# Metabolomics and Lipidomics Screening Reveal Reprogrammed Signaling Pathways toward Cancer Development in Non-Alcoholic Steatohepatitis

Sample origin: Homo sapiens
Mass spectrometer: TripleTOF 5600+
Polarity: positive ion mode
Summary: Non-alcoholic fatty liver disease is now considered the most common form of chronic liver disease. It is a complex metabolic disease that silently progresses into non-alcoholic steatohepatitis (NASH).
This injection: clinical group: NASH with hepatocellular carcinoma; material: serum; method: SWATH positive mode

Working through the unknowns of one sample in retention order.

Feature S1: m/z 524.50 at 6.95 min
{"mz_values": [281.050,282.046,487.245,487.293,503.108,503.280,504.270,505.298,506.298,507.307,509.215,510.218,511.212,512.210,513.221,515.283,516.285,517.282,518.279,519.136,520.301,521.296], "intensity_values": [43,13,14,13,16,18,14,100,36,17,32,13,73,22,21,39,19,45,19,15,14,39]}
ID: Reads as siloxane background ion. A better scan would help confirm this. (p = 0.93)

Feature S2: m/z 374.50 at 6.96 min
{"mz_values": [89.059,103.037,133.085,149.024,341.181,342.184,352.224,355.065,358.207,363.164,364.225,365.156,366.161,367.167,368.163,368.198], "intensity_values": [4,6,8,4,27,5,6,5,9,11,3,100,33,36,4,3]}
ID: Reads as siloxane background ion. A better scan would help confirm this. (p = 0.93)

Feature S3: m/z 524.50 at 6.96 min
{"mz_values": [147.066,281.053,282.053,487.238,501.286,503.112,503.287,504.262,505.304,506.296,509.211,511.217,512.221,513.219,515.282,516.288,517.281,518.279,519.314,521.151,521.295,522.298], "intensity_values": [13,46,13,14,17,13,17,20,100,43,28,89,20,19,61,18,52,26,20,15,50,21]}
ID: Reads as siloxane background ion. A better scan would help confirm this. (p = 0.93)

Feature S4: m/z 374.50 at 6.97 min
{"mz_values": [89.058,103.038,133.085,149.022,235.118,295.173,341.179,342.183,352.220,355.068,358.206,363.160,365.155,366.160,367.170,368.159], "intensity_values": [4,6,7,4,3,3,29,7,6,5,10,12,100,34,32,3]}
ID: Reads as siloxane background ion. A better scan would help confirm this. (p = 0.93)

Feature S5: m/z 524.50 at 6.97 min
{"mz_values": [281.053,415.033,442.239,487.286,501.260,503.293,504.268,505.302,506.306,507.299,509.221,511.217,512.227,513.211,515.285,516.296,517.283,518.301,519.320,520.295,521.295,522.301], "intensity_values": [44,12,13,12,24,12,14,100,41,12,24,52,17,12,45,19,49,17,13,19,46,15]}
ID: Reads as siloxane background ion. A better scan would help confirm this. (p = 0.93)

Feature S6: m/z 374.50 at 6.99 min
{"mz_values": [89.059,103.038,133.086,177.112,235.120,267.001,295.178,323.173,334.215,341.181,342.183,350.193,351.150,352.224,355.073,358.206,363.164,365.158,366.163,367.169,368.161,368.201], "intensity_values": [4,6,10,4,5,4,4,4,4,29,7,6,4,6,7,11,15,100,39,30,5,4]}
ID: Reads as siloxane background ion. A better scan would help confirm this. (p = 0.93)

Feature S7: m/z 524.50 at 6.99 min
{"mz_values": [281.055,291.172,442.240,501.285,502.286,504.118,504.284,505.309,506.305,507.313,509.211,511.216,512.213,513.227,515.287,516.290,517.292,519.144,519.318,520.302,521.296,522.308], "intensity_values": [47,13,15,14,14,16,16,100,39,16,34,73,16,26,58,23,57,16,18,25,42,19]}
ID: Reads as siloxane background ion. A better scan would help confirm this. (p = 0.93)

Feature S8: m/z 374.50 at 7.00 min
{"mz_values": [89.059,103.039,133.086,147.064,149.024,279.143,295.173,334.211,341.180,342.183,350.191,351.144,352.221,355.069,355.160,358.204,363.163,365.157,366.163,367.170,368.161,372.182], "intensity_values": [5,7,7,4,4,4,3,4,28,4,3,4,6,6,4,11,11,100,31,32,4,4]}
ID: Reads as siloxane background ion. A better scan would help confirm this. (p = 0.93)

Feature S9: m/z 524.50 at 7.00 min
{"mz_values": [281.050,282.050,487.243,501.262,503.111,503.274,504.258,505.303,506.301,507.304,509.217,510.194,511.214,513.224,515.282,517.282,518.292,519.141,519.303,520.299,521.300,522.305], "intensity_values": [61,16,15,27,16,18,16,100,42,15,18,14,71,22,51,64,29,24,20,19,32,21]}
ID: Reads as siloxane background ion. A better scan would help confirm this. (p = 0.93)

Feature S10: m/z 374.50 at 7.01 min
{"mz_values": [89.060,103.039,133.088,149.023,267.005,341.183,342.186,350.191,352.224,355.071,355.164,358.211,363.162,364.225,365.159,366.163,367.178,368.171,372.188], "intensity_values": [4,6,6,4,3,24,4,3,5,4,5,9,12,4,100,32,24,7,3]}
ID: Reads as siloxane background ion. A better scan would help confirm this. (p = 0.93)

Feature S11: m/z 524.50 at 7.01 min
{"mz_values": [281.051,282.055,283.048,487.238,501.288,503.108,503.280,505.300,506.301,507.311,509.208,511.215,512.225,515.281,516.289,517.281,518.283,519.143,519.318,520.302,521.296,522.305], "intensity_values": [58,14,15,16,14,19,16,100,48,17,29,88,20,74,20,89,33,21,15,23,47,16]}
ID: Reads as siloxane background ion. A better scan would help confirm this. (p = 0.93)

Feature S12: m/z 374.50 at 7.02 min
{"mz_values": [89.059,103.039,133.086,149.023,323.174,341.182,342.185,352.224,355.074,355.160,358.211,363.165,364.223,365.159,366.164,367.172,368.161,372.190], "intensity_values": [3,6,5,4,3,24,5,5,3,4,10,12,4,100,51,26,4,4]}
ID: Reads as siloxane background ion. A better scan would help confirm this. (p = 0.93)

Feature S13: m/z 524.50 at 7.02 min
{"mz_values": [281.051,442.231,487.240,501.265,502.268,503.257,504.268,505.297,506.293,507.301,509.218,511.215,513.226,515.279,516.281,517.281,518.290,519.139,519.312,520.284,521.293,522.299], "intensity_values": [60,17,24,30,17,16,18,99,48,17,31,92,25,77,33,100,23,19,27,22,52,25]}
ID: Reads as siloxane background ion. A better scan would help confirm this. (p = 0.93)

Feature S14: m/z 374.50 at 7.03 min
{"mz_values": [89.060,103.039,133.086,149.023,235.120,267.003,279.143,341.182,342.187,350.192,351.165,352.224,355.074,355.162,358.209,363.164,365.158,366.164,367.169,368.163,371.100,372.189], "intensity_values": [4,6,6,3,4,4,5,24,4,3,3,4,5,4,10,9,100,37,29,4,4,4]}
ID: Reads as siloxane background ion. A better scan would help confirm this. (p = 0.93)

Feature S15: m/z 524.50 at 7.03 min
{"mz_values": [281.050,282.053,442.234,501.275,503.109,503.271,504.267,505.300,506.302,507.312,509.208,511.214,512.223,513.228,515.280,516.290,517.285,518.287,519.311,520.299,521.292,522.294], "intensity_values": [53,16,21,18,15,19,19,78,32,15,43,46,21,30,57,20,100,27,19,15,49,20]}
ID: Reads as siloxane background ion. A better scan would help confirm this. (p = 0.93)

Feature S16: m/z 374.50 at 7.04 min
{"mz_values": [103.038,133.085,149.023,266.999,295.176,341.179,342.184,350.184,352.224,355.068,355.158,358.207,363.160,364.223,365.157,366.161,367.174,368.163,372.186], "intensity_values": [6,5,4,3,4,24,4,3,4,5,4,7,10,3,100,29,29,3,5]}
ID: Reads as siloxane background ion. A better scan would help confirm this. (p = 0.93)

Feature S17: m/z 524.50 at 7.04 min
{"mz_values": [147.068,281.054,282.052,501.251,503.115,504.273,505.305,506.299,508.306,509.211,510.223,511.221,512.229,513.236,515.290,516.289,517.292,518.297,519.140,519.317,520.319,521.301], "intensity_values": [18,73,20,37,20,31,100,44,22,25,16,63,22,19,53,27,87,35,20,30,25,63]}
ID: Reads as siloxane background ion. A better scan would help confirm this. (p = 0.93)

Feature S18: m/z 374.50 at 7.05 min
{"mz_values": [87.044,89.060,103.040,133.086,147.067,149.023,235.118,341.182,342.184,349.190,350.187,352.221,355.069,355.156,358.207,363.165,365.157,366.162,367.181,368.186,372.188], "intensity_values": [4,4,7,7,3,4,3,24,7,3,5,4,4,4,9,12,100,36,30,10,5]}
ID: Reads as siloxane background ion. A better scan would help confirm this. (p = 0.93)

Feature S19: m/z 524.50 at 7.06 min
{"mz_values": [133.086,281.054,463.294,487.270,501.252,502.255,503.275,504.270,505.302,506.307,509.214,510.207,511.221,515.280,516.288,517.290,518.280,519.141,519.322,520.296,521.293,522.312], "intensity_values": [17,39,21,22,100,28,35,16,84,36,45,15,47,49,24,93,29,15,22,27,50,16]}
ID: Reads as siloxane background ion. A better scan would help confirm this. (p = 0.93)

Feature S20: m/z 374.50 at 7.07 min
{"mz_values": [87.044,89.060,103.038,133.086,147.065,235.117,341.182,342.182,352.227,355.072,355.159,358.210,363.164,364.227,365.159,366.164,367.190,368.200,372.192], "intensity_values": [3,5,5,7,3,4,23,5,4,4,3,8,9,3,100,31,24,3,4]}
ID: Reads as siloxane background ion. A better scan would help confirm this. (p = 0.93)

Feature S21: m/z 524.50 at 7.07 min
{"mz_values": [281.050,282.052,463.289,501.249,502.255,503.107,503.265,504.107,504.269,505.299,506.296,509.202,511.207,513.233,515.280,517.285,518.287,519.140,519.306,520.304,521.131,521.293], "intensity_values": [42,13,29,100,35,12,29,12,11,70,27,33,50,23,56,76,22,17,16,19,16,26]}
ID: Reads as siloxane background ion. A better scan would help confirm this. (p = 0.93)

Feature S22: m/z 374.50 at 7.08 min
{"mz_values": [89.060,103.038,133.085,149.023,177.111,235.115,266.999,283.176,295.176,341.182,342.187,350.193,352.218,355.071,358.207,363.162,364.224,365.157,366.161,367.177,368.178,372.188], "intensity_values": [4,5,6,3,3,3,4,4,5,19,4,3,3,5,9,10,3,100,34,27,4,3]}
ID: Reads as siloxane background ion. A better scan would help confirm this. (p = 0.93)
